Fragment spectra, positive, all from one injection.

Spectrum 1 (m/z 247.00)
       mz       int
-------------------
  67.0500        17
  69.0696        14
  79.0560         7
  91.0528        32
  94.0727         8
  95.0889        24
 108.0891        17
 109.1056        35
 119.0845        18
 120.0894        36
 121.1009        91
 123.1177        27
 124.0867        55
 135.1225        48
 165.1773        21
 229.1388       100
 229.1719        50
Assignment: Likely inorganic or metal-containing ion. This scan alone may not settle the call. Retention time: 999 s.

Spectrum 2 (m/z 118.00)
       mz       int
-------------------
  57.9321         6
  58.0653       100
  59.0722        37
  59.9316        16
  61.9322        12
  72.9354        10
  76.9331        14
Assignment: Likely inorganic or metal-containing ion. This scan alone may not settle the call. Retention time: 999 s.

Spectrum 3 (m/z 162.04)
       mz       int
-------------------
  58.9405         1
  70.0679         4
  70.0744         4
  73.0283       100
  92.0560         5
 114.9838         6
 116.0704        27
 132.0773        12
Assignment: Small ions: 73.0283 C3H5O2+. No formula scored well. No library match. Retention time: 997 s.

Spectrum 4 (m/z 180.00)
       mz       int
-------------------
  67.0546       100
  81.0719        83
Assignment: Likely inorganic or metal-containing ion. This scan alone may not settle the call. Retention time: 999 s.

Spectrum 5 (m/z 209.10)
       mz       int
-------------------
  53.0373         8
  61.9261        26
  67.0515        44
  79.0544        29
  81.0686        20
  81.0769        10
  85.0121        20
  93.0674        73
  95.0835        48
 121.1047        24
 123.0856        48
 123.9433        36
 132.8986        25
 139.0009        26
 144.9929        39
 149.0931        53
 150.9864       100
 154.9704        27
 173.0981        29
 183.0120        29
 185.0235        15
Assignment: Likely inorganic or metal-containing ion. This scan alone may not settle the call. Retention time: 999 s.

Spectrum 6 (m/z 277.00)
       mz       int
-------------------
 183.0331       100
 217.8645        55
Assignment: Likely inorganic or metal-containing ion. This scan alone may not settle the call. Retention time: 999 s.

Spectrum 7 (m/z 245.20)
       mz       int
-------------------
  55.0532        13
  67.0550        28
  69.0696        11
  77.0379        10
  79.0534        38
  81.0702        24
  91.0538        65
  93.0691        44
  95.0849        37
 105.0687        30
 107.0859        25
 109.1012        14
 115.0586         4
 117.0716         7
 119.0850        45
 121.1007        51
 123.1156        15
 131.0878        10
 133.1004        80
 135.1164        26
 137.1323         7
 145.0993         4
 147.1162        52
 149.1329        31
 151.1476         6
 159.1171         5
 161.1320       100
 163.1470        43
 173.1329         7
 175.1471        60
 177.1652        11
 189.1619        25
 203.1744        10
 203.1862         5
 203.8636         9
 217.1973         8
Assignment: Likely inorganic or metal-containing ion. This scan alone may not settle the call. Retention time: 999 s.

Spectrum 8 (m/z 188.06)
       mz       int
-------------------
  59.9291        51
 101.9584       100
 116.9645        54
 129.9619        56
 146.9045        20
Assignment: Likely inorganic or metal-containing ion. This scan alone may not settle the call. Retention time: 998 s.

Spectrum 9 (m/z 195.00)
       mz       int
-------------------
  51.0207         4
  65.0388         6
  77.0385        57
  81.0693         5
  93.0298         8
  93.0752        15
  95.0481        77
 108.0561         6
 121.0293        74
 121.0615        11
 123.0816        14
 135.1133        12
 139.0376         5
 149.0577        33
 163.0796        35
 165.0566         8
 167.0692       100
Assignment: No formula scored well. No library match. Retention time: 999 s.

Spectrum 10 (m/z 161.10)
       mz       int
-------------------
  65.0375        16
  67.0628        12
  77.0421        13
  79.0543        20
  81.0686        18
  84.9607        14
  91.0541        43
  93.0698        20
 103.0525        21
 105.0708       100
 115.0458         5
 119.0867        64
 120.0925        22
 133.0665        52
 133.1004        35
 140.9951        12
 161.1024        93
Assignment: No formula scored well. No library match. Retention time: 998 s.

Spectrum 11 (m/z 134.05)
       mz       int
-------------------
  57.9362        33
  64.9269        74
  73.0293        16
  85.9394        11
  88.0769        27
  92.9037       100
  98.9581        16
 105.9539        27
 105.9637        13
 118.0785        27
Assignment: Likely inorganic or metal-containing ion. Retention time: 998 s.

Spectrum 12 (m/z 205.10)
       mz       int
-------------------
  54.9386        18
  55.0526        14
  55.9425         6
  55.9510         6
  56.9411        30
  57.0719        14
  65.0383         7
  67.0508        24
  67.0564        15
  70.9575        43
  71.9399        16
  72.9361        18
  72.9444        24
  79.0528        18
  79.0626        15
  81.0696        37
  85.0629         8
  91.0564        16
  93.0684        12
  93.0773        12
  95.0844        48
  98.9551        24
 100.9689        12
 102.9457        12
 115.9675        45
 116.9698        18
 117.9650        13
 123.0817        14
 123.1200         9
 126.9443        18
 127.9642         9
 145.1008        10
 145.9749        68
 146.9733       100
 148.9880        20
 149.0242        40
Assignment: Small ions: 81.0696 C6H9+, 65.0383 C5H5+. No formula scored well. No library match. The spectrum may be mixed. Retention time: 999 s.

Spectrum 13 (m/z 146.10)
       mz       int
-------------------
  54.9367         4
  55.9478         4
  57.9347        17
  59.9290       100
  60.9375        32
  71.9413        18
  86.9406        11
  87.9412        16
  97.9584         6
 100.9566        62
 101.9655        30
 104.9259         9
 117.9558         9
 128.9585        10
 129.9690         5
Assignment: Likely inorganic or metal-containing ion. Retention time: 998 s.

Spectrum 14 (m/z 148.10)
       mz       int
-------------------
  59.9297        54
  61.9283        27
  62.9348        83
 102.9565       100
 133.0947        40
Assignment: Likely inorganic or metal-containing ion. This scan alone may not settle the call. Retention time: 998 s.

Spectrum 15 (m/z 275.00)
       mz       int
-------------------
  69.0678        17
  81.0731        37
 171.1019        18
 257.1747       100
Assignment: Likely inorganic or metal-containing ion. This scan alone may not settle the call. Retention time: 1000 s.

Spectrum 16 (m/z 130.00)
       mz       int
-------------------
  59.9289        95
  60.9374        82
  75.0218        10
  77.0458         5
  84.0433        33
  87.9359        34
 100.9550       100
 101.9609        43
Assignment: Likely inorganic or metal-containing ion. Retention time: 999 s.

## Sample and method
Organism: Mus musculus
Acquired on: ABI Sciex 5600 TripleTOF
Preparation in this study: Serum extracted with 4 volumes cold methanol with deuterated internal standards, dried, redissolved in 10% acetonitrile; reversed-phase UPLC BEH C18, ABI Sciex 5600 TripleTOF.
Sample metadata: treatment: none (chow diet); material: serum; genotype: Ahr heterozygous (Ahr+/-); chromatography: Reversed phase; ACQUITY UPLC BEH C18 (100 x 2.1mm,1.7um)
Project: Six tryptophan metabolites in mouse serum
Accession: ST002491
